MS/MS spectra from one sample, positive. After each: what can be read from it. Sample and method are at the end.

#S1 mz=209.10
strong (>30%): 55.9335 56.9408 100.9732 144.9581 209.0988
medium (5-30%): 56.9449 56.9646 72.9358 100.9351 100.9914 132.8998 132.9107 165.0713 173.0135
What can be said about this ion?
Reads as inorganic or metal-containing ion. A better scan would help confirm this. It comes off at 1.7 min.

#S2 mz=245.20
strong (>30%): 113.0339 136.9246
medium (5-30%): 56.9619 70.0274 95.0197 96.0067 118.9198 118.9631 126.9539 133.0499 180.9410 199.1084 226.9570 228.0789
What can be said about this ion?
Reads as inorganic or metal-containing ion. A better scan would help confirm this. It comes off at 1.7 min.

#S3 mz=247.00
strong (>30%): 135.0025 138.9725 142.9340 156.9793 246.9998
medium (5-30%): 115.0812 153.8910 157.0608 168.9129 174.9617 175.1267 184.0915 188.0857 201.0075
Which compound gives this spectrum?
Reads as inorganic or metal-containing ion. A better scan would help confirm this. It comes off at 1.7 min.

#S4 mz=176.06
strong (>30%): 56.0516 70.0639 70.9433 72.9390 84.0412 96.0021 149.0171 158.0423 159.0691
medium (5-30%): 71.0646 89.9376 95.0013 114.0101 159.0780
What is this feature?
Reads as inorganic or metal-containing ion. A better scan would help confirm this. It comes off at 1.7 min.

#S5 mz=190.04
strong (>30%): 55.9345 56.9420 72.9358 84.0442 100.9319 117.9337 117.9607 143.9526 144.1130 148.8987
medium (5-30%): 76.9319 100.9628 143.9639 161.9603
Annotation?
Reads as inorganic or metal-containing ion. A better scan would help confirm this. It comes off at 1.8 min.

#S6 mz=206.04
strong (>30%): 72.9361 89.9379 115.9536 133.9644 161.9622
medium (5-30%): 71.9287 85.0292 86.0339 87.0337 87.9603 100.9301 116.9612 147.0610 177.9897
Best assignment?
Reads as inorganic or metal-containing ion. It comes off at 1.8 min.

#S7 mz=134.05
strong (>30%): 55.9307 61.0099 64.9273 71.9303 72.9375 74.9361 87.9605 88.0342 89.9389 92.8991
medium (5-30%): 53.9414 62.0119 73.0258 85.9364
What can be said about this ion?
Reads as inorganic or metal-containing ion. It comes off at 1.8 min.

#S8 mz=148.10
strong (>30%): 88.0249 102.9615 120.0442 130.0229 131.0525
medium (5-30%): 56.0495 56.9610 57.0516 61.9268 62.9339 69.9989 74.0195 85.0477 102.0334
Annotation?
Reads as inorganic or metal-containing ion. A better scan would help confirm this. The spectrum may be mixed. It comes off at 1.8 min.

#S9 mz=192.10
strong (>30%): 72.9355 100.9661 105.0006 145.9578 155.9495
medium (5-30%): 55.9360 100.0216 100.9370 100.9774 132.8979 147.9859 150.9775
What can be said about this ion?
Reads as inorganic or metal-containing ion. A better scan would help confirm this. It comes off at 1.8 min.

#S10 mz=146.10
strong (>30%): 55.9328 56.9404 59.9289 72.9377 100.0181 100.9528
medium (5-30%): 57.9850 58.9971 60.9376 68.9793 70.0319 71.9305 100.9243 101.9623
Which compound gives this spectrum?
Reads as inorganic or metal-containing ion. It comes off at 1.8 min.

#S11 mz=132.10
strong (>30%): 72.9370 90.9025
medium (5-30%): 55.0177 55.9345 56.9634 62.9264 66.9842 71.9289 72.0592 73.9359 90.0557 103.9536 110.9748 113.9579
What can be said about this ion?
Not annotated. It comes off at 1.8 min.

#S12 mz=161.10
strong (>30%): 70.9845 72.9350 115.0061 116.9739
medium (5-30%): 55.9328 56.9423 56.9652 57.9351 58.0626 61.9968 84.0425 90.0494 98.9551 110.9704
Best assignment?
Reads as inorganic or metal-containing ion. A better scan would help confirm this. It comes off at 1.8 min.

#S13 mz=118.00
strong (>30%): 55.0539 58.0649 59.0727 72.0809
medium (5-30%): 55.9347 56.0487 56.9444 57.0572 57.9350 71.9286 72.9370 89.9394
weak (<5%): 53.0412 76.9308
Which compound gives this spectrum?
Reads as inorganic or metal-containing ion. A better scan would help confirm this. It comes off at 1.8 min.

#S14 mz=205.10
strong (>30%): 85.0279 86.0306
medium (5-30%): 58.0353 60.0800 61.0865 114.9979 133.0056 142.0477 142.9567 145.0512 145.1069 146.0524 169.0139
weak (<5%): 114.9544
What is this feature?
Reads as inorganic or metal-containing ion. A better scan would help confirm this. It comes off at 1.8 min.

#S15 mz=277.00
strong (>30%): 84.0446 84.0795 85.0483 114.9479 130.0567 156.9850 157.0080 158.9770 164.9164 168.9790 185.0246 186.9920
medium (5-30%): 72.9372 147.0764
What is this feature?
Reads as inorganic or metal-containing ion. A better scan would help confirm this. It comes off at 1.8 min.

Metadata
Source: Mus musculus
Acquired on: ABI Sciex 5600 TripleTOF
Material: serum
Treatment: untreated control
Genotype: wild type
Run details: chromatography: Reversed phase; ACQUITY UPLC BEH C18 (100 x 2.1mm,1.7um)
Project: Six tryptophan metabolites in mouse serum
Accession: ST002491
